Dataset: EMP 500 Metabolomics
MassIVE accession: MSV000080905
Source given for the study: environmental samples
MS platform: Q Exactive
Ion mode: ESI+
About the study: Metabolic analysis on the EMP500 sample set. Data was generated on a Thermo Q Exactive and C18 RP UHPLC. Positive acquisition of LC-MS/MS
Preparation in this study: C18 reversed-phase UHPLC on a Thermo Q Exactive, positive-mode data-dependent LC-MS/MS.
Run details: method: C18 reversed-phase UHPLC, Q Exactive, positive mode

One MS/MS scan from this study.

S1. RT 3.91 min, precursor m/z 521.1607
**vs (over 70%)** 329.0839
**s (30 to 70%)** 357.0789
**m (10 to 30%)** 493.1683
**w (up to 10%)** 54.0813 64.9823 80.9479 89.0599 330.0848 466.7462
Precursor loses CO to 493.1683. Ranked ion formulas (unconfirmed): C20H29N2O14+ 0.40. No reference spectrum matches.
